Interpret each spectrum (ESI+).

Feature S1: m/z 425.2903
strong (>30%): 83.049 [C5H7O+] 93.070 [C7H9+] 95.049 [C6H7O+] 95.086 [C7H11+] 109.101 [C8H13+] 155.070 [C8H11O3+] 159.117 [C12H15+] 193.159 [C13H21O+] 321.207 [C19H29O4+] 389.269 [C24H37O4+ (2 H2O lost)]
Result: C24H41O6+; most likely C24H40O6 as [M+H]+. No structure assigned. RT 10.1 min.

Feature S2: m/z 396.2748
strong (>30%): 91.054 [C7H7+] 93.070 [C7H9+] 117.070 [C9H9+] 119.086 [C9H11+] 129.070 [C10H9+] 131.086 [C10H11+] 143.086 [C11H11+] 145.101 157.101 [C12H13+] 361.202
Result: C22H38NO5+; most likely C22H34O5 as [M+NH4]+. No structure assigned. RT 8.2 min.

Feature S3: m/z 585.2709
strong (>30%): 541.281 [C32H37N4O4+ (CO2 lost)]
medium (5-30%): 81.070 [C6H9+] 93.070 [C7H9+] 105.070 [C8H9+] 107.086 [C8H11+] 109.065 [C7H9O+] 121.101 131.086 [C10H11+] 133.101 151.076 [C9H11O2+]
Result: C33H37N4O6+; most likely C33H36N4O6 as [M+H]+. No structure assigned. This scan alone may not settle the call. RT 10.3 min.

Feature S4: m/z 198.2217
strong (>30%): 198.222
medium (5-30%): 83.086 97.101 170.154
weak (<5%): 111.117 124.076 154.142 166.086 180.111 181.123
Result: C13H28N+; most likely C13H27N as [M+H]+. No structure assigned. RT 8.0 min.

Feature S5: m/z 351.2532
strong (>30%): 81.070 [C6H9+] 95.086 [C7H11+] 107.086 [C8H11+] 119.086 [C9H11+] 121.101 147.117 [C11H15+] 159.117 [C12H15+] 161.133 [C12H17+] 171.117 [C13H15+] 333.206
Result: C21H35O4+; most likely C21H34O4 as [M+H]+. No structure assigned. This scan alone may not settle the call. RT 9.7 min.

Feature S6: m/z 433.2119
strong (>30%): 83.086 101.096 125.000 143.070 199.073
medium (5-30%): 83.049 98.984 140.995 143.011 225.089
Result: Small ions: 143.070 C7H11O3+, 101.096 C6H13O+, 83.086 C6H11+, 83.049 C5H7O+. No confident formula. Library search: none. RT 10.7 min.

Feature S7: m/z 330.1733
strong (>30%): 107.086 [C8H11+] 121.101 126.022 [C2H8NO3S+] 187.148 [C14H19+] 205.159 [C14H21O+] 330.175 [C16H28NO4S+ (precursor)]
medium (5-30%): 93.070 [C7H9+] 95.086 [C7H11+] 109.101 [C8H13+] 163.148 [C12H19+]
Result: Tentatively the lipid FA 14:3 amide of taurine (C16H27NO4S, [M+H]+). RT 8.5 min.

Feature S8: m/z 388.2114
strong (>30%): 105.034 [C7H5O+] 163.076 [C10H11O2+]
medium (5-30%): 81.070 [C6H9+] 91.054 [C7H7+] 95.086 [C7H11+] 107.086 [C8H11+] 119.086 [C9H11+] 133.101 339.194 371.222
Result: C22H30NO5+; most likely C22H26O5 as [M+NH4]+. No structure assigned. This scan alone may not settle the call. RT 10.3 min.

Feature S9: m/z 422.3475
strong (>30%): 127.112 [C8H15O+] 277.217 309.243 [C19H33O3+]
medium (5-30%): 81.070 [C6H9+] 93.070 [C7H9+] 95.086 [C7H11+] 121.101 217.195 [C16H25+] 259.206 294.244
Result: Best ion formula, uncertain: C22H48NO6+. This spectrum alone may not be enough to confirm it. RT 11.0 min.
Possible structures for C22H44O6 [M+NH4]+ (probability): 2-[2-[2-(2-ethoxyethoxy)ethoxy]ethoxy]ethyl dodecanoate, CCCCCCCCCCCC(=O)OCCOCCOCCOCCOCC, p=25%; other, p=75%

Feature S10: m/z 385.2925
strong (>30%): 385.293 [C20H42NaO5+ (precursor)]
medium (5-30%): 81.070 [C6H9+] 95.085 [C7H11+] 109.101 [C8H13+] 121.101 133.101 319.300 336.297 353.326
weak (<5%): 121.065 [C8H9O+]
Result: Tentatively 3,6,9,12-Tetraoxatetracosan-1-ol, CCCCCCCCCCCCOCCOCCOCCOCCO or a related isomer (C20H42O5, [M+Na]+). Another ion of the same compound would help confirm this. RT 10.8 min.

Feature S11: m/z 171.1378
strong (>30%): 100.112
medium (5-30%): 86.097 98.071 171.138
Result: Best ion formula, uncertain: C10H19O2+. This spectrum alone may not be enough to confirm it. Some main peaks are unassigned, so the spectrum may be mixed. RT 11.0 min.

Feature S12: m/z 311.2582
strong (>30%): 81.070 [C6H9+] 83.086 [C6H11+] 95.086 [C7H11+] 107.086 [C8H11+] 121.101 135.117 [C10H15+] 153.128 [C10H17O+] 279.232 [C18H31O2+ (CH4O lost)]
medium (5-30%): 109.101 [C8H13+] 261.221 [C18H29O+ (CH6O2 lost)]
Result: Likely the lipid FA 18:2;O methyl ester (C19H34O3, [M+H]+). RT 11.0 min.

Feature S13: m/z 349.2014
strong (>30%): 107.086 [C8H11+] 119.086 [C9H11+] 121.101 123.081 [C8H11O+] 145.101 149.096 [C10H13O+] 313.180 [C20H25O3+ (2 H2O lost)] 331.191 [C20H27O4+ (H2O lost)] 332.193 349.201 [C20H29O5+ (precursor)]
Result: C20H29O5+; most likely C20H28O5 as [M+H]+. No structure assigned. RT 9.0 min.

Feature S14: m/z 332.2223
strong (>30%): 91.054 [C7H7+] 240.269 332.223 [C20H30NO3+ (precursor)]
medium (5-30%): 95.086 [C7H11+] 268.206 [C19H26N+ (CH2O2 + H2O lost)] 297.185 [C20H25O2+ (H2O + NH3 lost)] 314.213 315.194
weak (<5%): 175.015 209.133
Result: Best ion formula, uncertain: C20H30NO3+. RT 10.1 min.

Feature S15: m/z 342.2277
strong (>30%): 187.112 [C13H15O+] 205.123 207.138 [C13H19O2+] 233.118 251.128 261.185 [C17H25O2+ (CH7NO3 lost)] 271.170 [C18H23O2+ (H9NO3 lost)] 289.180 [C18H25O3+ (2 H2O + NH3 lost)] 307.154 307.191 [C18H27O4+ (H2O + NH3 lost)]
Result: C18H32NO5+; most likely C18H28O5 as [M+NH4]+. No structure assigned. RT 8.0 min.

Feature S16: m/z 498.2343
strong (>30%): 399.179 417.194 445.183 463.199 480.215
medium (5-30%): 91.054 [C7H7+] 93.070 [C7H9+] 131.086 [C10H11+] 339.159 [C21H23O4+] 385.164 [C22H25O6+]
Result: C24H36NO10+; most likely C24H32O10 as [M+NH4]+. No structure assigned. RT 6.2 min.

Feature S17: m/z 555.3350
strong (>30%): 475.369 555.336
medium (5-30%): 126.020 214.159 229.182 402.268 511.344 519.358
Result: Neutral losses: HCl to 519.358, HPO3 to 475.369. No confident formula. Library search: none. RT 8.4 min.

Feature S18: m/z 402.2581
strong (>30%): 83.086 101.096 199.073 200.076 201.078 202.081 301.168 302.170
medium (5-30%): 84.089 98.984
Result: Small ions: 101.096 C6H13O+, 83.086 C6H11+. No confident formula. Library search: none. RT 10.3 min.

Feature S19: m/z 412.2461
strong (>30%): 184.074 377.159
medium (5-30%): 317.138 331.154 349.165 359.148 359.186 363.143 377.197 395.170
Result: Tentatively the lipid LPC 10:0 (C18H38NO7P, [M+H]+). RT 7.1 min.

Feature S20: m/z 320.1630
strong (>30%): 165.091 [C10H13O2+] 203.143 [C14H19O+] 221.154 [C14H21O2+ (CH6ClNO2 lost)] 231.138 249.149 267.159 303.160
medium (5-30%): 119.086 [C9H11+] 147.081 [C10H11O+] 285.149 [C15H24ClNO2+•]
Result: Best ion formula, uncertain: C15H27ClNO4+. RT 8.5 min.

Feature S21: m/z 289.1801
strong (>30%): 151.076 [C9H11O2+] 212.165 271.170 [C18H23O2+ (H2O lost)] 289.180 [C18H25O3+ (precursor)]
medium (5-30%): 85.029 [C4H5O2+] 133.101 187.112 [C13H15O+] 229.159 [C16H21O+ (C2H4O2 lost)] 244.191 271.134
Result: Composition C18H25O3+; not identified further. RT 8.2 min.

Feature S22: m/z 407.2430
strong (>30%): 95.086 [C7H11+] 107.086 [C8H11+] 109.101 [C8H13+] 119.086 [C9H11+] 133.101 221.117 [C13H17O3+] 287.128 301.181 [C19H25O3+] 329.211 [C21H29O3+ (C2H6O3 lost)] 357.207 [C22H29O4+ (CH6O2 lost)]
Result: C23H35O6+; most likely C23H34O6 as [M+H]+. No structure assigned. RT 9.8 min.

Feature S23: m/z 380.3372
strong (>30%): 99.044 [C5H7O2+] 213.185
medium (5-30%): 81.070 [C6H9+] 93.070 [C7H9+] 95.086 [C7H11+] 107.086 [C8H11+] 109.101 [C8H13+] 119.086 [C9H11+] 121.101 133.101
Result: Composition C20H46NO5+; not identified further. RT 10.2 min.

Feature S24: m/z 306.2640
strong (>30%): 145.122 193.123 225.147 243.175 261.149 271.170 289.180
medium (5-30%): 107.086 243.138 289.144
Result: Best ion formula, uncertain: C16H36NO4+. This spectrum alone may not be enough to confirm it. RT 9.2 min.

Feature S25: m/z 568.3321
strong (>30%): 99.044 [C5H7O2+] 536.395
medium (5-30%): 81.070 [C6H9+] 89.060 [C4H9O2+] 133.086 290.269 [C16H36NO3+] 313.164 324.254 [C19H34NO3+] 444.348 518.385
Result: Best ion formula, uncertain: C26H50NO12+. This scan alone may not settle the call. RT 8.3 min.

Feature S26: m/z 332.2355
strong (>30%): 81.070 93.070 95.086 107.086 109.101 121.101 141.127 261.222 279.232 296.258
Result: Neutral losses: HCl to 296.258. Small ions: 109.101 C8H13+, 107.086 C8H11+, 95.086 C7H11+, 93.070 C7H9+, 81.070 C6H9+. No confident formula. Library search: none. RT 10.4 min.

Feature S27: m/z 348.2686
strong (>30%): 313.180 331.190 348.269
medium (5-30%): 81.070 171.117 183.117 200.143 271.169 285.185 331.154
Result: Small ions: 171.117 C13H15+, 81.070 C6H9+. No confident formula. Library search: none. RT 9.0 min.

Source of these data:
Source given for the study: Ocean Environmental Samples
Mass spectrometer: Q Exactive
Method: Q Exactive
Setting: ocean, CCE P2107 cruise
Dataset: 220420 CCEP2107JA EnvMetabOrbi
Tags: Ocean
MassIVE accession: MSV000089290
